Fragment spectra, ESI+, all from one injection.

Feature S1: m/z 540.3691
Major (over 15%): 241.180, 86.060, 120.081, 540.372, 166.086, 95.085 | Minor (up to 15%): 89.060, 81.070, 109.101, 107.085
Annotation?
Ranked ion formulas (unconfirmed): C33H50NO5+ (score 0.80, explains 97%); C30H54NO5S+ (score 0.20, explains 97%). Top candidate: [M+H]+ of C33H49NO5. If C33H50NO5+: assigned ions: 241.180 C14H25O3+, 86.060 C4H8NO+. Observed at 4.9 min.

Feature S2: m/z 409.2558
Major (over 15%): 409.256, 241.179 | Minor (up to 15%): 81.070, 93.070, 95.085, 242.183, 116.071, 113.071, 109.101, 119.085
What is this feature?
Fragments with one fitting formula: 116.071 C5H10NO2+, 113.071 C5H9N2O+, 95.085 C7H11+, 93.070 C7H9+, 81.070 C6H9+. Observed at 5.0 min.

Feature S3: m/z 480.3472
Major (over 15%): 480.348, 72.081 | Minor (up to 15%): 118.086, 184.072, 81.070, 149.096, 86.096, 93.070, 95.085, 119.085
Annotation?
Fragments with one fitting formula: 149.096 C10H13O+, 118.086 C5H12NO2+, 86.096 C5H12N+, 81.070 C6H9+, 72.081 C4H10N+. Observed at 5.0 min.

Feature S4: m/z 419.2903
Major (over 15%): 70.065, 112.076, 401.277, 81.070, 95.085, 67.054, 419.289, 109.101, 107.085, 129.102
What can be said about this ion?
Fragments with one fitting formula: 112.076 C6H10NO+, 95.085 C7H11+, 81.070 C6H9+, 70.065 C4H8N+, 67.054 C5H7+. Often a marker: 70.065 (proline immonium); isomers are possible. Observed at 5.0 min.

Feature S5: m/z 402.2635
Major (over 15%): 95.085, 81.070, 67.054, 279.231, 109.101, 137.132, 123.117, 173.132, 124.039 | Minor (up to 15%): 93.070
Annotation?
Best ion formula, uncertain: C24H36NO4+. (p = 0.81). Observed at 5.0 min.

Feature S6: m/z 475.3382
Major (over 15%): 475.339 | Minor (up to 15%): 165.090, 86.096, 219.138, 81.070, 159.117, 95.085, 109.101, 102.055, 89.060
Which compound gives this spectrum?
Fragments with one fitting formula: 159.117 C12H15+, 109.101 C8H13+, 95.085 C7H11+, 86.096 C5H12N+, 81.070 C6H9+. Often a marker: 86.096 (leucine or isoleucine immonium); isomers are possible. Observed at 5.0 min.

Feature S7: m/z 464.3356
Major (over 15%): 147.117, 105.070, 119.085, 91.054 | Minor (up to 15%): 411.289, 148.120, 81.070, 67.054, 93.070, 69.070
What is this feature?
Peaks explained: 411.289 C27H39O3+, 147.117 C11H15+, 119.085 C9H11+, 105.070 C8H9+, 91.054 C7H7+, 81.070 C6H9+. C27H46NO5+; most likely C27H42O5 as [M+NH4]+. No structure assigned. (p = 0.77). Observed at 5.0 min.

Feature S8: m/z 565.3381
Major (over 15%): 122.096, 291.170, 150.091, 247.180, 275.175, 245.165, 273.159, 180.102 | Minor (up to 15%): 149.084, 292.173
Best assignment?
Fragments: 291.170 C16H23N2O3+, 122.096 C8H12N+. Best ion formula, uncertain: C32H45N4O5+. (p = 0.74). Observed at 5.0 min.

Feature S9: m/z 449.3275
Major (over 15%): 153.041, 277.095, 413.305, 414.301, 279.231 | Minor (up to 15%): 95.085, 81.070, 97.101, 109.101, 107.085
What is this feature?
Best ion formula, uncertain: C27H45O5+. This scan alone may not settle the call. Much of the strong signal is not assigned to this ion. Observed at 5.1 min.

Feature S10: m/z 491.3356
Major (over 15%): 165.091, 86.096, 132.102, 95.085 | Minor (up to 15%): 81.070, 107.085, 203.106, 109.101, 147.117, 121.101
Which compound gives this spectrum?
Fragments with one fitting formula: 132.102 C6H14NO2+, 107.085 C8H11+, 95.085 C7H11+, 86.096 C5H12N+, 81.070 C6H9+. Often a marker: 86.096 (leucine or isoleucine immonium); isomers are possible. Observed at 5.1 min.

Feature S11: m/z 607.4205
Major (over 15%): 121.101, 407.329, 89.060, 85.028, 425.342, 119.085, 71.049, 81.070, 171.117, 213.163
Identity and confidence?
Best ion formula, uncertain: C35H59O8+. (p = 0.58). Observed at 5.1 min.

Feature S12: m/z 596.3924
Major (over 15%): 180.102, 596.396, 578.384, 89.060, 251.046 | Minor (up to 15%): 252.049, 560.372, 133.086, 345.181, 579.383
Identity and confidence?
Ranked ion formulas (unconfirmed): C29H59NO9P+ (score 0.80, explains 85%). Top candidate: [M+H]+ of C29H58NO9P. Losses from the precursor: H2O to 578.384. Fragments with one fitting formula: 89.060 C4H9O2+. Often a marker: 89.060 (polyethylene glycol unit); isomers are possible. Observed at 5.1 min.

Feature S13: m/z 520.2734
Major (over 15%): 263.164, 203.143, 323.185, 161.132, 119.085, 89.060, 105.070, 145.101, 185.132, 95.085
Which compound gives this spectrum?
C24H42NO11+; most likely C24H38O11 as [M+NH4]+. No structure assigned. This scan alone may not settle the call. (p = 0.86). Observed at 5.1 min.

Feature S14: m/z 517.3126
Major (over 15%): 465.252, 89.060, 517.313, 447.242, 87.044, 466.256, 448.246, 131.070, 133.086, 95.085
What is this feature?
Best ion formula, uncertain: C28H46NaO7+. This ion alone may not settle the call. (p = 0.85). Observed at 5.1 min.

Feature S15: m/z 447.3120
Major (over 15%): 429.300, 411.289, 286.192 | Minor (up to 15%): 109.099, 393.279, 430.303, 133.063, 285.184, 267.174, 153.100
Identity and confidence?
Not annotated. Observed at 5.2 min.

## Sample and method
Organism: Homo sapiens
Acquired on: Q Exactive
Study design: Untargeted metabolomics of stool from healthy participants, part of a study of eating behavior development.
Sample metadata: material: stool; extract: ethanol-water (9:1); clinical group: healthy; method: C18 RP-UHPLC, Q Exactive, positive mode
Study: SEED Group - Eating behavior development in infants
